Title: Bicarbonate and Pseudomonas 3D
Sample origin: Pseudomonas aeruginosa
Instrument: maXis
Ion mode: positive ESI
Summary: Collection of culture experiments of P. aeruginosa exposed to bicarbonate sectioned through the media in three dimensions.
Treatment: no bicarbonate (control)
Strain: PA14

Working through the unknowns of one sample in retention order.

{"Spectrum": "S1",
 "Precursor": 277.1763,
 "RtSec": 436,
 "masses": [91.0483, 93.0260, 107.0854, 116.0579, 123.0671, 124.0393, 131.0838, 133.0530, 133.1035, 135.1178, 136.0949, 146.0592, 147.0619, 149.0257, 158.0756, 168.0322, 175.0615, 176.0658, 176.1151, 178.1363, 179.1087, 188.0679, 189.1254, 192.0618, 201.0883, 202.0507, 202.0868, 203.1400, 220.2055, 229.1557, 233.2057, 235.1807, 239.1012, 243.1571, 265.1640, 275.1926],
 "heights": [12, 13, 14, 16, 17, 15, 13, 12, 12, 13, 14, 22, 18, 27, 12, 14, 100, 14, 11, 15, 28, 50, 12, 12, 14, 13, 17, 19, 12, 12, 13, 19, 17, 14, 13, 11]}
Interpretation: By mass alone: 135.1178 C10H15+, 107.0854 C8H11+.

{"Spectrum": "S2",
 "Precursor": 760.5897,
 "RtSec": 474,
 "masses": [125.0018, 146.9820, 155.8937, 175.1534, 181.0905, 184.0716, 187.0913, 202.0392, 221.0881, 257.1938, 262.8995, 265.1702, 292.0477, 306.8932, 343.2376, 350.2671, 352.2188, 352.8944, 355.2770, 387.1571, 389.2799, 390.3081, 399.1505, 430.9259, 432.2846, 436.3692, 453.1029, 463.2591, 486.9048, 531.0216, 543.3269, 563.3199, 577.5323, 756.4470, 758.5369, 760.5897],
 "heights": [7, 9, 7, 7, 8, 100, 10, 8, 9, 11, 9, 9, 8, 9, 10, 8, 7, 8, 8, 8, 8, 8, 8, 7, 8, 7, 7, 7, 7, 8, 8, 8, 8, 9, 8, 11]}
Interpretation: Tentative composition C42H83NO8P+. Class: Glycerophospholipids.
Annotated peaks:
- 184.0716 C5H15NO4P+
- 343.2376 C19H36O3P+
- 350.2671 C21H36NO3+
- 389.2799 C21H42O4P+
- 432.2846 C22H43NO5P+
- 760.5897 precursor

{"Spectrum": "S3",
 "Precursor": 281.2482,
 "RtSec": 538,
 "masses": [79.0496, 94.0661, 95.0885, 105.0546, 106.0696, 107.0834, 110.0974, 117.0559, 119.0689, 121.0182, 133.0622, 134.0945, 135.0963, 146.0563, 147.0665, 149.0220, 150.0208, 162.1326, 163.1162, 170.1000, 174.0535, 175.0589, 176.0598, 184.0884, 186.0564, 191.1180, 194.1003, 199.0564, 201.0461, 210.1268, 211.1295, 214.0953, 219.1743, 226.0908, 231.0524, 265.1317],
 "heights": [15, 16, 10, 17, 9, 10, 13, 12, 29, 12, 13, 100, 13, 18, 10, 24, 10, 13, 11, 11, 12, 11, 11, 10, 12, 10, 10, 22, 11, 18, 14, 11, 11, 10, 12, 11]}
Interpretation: Tentative composition C18H33O2+. The call may need more than this one scan. Some main peaks are unassigned, so the spectrum may be mixed.

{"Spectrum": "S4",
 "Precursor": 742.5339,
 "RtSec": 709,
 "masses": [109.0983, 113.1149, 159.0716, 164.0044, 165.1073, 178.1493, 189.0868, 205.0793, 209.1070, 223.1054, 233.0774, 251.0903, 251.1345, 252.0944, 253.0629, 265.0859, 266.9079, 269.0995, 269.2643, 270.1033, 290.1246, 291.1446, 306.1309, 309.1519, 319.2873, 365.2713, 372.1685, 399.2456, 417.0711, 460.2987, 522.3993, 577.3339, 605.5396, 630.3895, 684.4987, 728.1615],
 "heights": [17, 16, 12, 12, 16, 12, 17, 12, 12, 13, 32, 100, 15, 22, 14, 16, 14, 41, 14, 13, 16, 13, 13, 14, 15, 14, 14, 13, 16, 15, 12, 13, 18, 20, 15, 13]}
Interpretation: Formula candidates: C39H78NNaO8P+ 0.20.
